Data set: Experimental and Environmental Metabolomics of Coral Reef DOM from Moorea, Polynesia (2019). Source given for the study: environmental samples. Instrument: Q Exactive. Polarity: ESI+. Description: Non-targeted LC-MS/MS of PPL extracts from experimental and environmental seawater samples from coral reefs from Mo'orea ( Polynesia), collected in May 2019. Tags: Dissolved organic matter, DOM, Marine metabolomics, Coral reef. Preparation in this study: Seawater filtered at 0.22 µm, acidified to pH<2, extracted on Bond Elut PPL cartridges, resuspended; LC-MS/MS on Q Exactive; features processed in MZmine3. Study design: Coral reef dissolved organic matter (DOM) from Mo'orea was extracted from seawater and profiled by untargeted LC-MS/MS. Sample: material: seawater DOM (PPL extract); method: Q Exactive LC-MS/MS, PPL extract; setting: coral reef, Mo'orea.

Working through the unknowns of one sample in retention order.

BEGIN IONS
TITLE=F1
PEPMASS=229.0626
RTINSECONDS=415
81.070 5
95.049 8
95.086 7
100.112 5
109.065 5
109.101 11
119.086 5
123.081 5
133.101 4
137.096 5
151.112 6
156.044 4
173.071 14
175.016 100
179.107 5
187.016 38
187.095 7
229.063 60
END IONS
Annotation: Neutral losses: C3H6 to 187.016. Fragments with one fitting formula: 109.101 C8H13+, 95.086 C7H11+, 95.049 C6H7O+. Tentative formulas, best first: C10H14O4P+ 0.21; C11H14ClO3+ 0.12.

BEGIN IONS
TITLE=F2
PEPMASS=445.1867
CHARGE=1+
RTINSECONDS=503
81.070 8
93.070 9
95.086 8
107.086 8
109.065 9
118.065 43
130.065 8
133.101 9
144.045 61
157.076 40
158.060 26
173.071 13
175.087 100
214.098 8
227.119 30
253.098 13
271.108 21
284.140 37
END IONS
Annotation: Fragments with one fitting formula: 157.076 C10H9N2+, 133.101 C10H13+, 130.065 C9H8N+, 118.065 C8H8N+, 109.065 C7H9O+, 107.086 C8H11+, 95.086 C7H11+, 93.070 C7H9+, 81.070 C6H9+. Tentative formulas, best first: C25H25N4O4+ 0.27.

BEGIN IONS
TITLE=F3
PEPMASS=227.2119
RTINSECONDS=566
83.086 4 C6H11+
100.112 100 C6H14N+
209.165 31
210.185 29 C13H24NO+ (loss of NH3)
END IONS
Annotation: Likely formula C13H26N2O ([M+H]+, ion C13H27N2O+). (p = 0.84)

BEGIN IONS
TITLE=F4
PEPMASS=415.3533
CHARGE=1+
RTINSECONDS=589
81.070 6 C6H9+
93.070 4 C7H9+
95.086 5 C7H11+
99.044 4
105.070 3
107.086 6 C8H11+
109.065 4 C7H9O+
109.101 4 C8H13+
115.087 100 C5H11N2O+
116.071 10 C5H10NO2+
119.086 5 C9H11+
121.101 5 C9H13+
123.081 3
133.100 4 C10H13+
135.117 3
379.341 9
397.243 4
397.353 10
END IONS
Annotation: Likely formula C23H46N2O4 ([M+H]+, ion C23H47N2O4+). Likely class: Carboxylic acids and derivatives. (p = 0.94).
Chance of each structure for C23H46N2O4 [M+H]+: 11% 3-hydroxyoctadecanoyl ornithine, CCCCCCCCCCCCCCCC(O)CC(=O)NC(CCCN)C(=O)O | 89% other

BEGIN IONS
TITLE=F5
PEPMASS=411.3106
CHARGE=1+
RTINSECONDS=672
79.054 19 C6H7+
81.070 45 C6H9+
91.054 20 C7H7+
93.070 37 C7H9+
95.086 53 C7H11+
105.070 41 C8H9+
107.086 47 C8H11+
109.101 50 C8H13+
119.086 17 C9H11+
121.101 30 C9H13+
123.117 25 C9H15+
127.112 19 C8H15O+
133.101 100 C10H13+
135.117 24 C10H15+
151.112 32 C10H15O+
243.196 87 C14H27O3+
271.190 22 C15H27O4+
393.323 61
END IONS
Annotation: Tentative composition C24H43O5+. (p = 0.84)

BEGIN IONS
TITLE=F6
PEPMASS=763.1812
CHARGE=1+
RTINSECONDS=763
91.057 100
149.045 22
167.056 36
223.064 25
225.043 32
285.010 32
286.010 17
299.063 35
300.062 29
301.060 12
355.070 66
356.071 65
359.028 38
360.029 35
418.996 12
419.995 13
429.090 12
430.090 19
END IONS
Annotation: Fragments with one fitting formula: 149.045 C5H9O5+.

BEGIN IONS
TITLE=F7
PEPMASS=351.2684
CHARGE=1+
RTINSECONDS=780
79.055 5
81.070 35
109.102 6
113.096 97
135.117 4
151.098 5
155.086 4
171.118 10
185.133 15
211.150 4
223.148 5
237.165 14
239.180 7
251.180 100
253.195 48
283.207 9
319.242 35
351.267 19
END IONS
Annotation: Neutral losses: CH4O to 319.242. Tentative formulas, best first: C25H35O+ 0.67. If C25H35O+: main product ions: 319.242 C24H31+, 253.195 C19H25+, 251.180 C19H23+, 239.180 C18H23+, 237.165 C18H21+, 223.148 C17H19+, 185.133 C14H17+, 171.118 C13H15+, 113.096 C7H13O+, 109.102 C8H13+, 81.070 C6H9+, 79.055 C6H7+.
